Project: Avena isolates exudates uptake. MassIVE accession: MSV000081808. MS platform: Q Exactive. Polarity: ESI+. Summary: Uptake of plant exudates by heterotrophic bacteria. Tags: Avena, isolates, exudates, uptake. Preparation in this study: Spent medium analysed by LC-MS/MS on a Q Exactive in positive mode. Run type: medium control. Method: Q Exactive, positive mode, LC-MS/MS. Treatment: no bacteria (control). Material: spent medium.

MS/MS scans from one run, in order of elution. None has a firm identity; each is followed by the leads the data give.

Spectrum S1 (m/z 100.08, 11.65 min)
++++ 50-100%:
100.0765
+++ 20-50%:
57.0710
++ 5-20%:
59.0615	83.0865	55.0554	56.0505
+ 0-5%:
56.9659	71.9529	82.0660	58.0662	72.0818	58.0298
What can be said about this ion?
No confident match or formula.

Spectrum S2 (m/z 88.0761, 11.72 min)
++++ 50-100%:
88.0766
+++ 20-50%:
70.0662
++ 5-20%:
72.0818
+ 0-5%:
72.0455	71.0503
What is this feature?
Fragments with one fitting formula: 72.0818 C4H10N+, 72.0455 C3H6NO+, 70.0662 C4H8N+. Often a marker: 70.0662 (proline immonium); isomers are possible.

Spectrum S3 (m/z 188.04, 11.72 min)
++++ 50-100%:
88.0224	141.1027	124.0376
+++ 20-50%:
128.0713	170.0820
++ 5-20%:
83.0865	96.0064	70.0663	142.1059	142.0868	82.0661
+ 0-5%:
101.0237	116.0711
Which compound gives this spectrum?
Fragments with one fitting formula: 128.0713 C6H10NO2+, 82.0661 C5H8N+, 70.0663 C4H8N+. Often a marker: 70.0663 (proline immonium); isomers are possible.

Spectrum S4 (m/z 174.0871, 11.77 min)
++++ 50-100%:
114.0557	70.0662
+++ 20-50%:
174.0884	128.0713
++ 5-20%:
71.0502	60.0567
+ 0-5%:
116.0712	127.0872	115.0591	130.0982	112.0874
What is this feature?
Fragments with one fitting formula: 128.0713 C6H10NO2+, 114.0557 C5H8NO2+, 71.0502 C4H7O+, 70.0662 C4H8N+. Often a marker: 70.0662 (proline immonium); isomers are possible.

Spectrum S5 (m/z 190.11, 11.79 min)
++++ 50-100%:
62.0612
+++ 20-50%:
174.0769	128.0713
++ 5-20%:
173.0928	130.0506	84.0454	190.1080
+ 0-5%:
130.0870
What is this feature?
Fragments with one fitting formula: 130.0506 C5H8NO3+, 128.0713 C6H10NO2+, 84.0454 C4H6NO+.

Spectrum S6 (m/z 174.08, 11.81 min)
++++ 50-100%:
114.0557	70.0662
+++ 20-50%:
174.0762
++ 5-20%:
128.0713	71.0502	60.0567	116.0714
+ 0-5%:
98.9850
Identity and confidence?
Fragments with one fitting formula: 70.0662 C4H8N+. Often a marker: 70.0662 (proline immonium); isomers are possible.

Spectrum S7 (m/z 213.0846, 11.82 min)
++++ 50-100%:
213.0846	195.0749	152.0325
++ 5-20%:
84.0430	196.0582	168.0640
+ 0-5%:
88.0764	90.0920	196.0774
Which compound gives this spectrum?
Fragments with one fitting formula: 90.0920 C4H12NO+, 88.0764 C4H10NO+.

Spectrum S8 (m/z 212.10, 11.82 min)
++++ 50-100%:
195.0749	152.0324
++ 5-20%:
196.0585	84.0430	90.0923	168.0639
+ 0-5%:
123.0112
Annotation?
Fragments with one fitting formula: 90.0923 C4H12NO+.

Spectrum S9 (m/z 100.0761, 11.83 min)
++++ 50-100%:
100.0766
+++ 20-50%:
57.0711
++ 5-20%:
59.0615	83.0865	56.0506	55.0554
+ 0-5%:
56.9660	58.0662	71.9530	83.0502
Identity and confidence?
Fragments with one fitting formula: 83.0502 C5H7O+, 58.0662 C3H8N+.

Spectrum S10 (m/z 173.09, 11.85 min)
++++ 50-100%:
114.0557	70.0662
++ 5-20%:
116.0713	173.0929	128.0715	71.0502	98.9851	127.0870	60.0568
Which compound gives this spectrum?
Unknown.

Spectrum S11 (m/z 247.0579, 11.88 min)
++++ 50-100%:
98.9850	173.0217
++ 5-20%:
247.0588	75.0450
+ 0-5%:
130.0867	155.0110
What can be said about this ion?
Fragments with one fitting formula: 75.0450 C3H7O2+.

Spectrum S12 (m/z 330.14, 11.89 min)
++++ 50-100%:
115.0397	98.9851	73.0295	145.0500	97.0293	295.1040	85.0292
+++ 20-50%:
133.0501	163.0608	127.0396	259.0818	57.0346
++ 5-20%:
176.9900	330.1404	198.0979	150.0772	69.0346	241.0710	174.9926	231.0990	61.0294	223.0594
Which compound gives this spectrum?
Fragments with one fitting formula: 127.0396 C6H7O3+, 115.0397 C5H7O3+, 97.0293 C5H5O2+, 85.0292 C4H5O2+, 73.0295 C3H5O2+, 69.0346 C4H5O+, 61.0294 C2H5O2+.

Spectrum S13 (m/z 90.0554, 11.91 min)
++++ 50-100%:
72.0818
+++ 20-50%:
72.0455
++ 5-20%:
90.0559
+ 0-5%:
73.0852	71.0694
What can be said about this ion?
Fragments with one fitting formula: 72.0455 C3H6NO+.

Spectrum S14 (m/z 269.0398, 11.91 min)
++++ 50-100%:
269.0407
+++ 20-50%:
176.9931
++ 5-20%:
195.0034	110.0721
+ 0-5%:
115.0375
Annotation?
Unknown.

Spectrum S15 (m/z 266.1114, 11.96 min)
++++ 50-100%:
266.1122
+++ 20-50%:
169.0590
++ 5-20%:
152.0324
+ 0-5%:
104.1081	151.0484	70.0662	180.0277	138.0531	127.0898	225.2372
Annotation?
Fragments with one fitting formula: 104.1081 C5H14NO+, 70.0662 C4H8N+.

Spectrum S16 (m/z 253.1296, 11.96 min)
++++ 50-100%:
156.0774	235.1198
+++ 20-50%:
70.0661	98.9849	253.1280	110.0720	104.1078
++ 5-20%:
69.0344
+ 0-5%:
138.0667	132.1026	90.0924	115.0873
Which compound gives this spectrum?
Fragments with one fitting formula: 104.1078 C5H14NO+, 70.0661 C4H8N+. Often a marker: 104.1078 (choline), 70.0661 (proline immonium); isomers are possible.

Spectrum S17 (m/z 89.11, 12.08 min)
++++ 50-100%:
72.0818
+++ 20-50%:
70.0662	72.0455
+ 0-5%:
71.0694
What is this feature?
Fragments with one fitting formula: 72.0818 C4H10N+.

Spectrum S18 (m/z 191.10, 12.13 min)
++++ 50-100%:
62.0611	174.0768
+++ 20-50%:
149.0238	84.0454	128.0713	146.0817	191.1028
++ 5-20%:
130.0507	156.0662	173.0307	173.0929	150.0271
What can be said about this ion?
Fragments with one fitting formula: 62.0611 C2H8NO+.

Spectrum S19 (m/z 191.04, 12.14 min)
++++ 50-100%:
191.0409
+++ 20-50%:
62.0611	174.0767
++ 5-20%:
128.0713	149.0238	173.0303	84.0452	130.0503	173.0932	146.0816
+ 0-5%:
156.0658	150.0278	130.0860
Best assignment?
No confident match or formula.

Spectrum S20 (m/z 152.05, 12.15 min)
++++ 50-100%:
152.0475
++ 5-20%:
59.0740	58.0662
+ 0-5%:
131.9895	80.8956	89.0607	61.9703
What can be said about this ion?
Fragments with one fitting formula: 89.0607 C4H9O2+, 58.0662 C3H8N+.

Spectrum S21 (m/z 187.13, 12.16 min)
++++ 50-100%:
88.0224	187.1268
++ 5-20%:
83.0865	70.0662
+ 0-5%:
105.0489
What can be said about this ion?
Not annotated.

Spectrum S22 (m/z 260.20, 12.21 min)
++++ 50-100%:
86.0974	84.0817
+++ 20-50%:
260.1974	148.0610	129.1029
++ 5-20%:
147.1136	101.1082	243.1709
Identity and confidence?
Fragments with one fitting formula: 86.0974 C5H12N+, 84.0817 C5H10N+. Often a marker: 86.0974 (leucine or isoleucine immonium), 84.0817 (lysine or pipecolate immonium); isomers are possible.
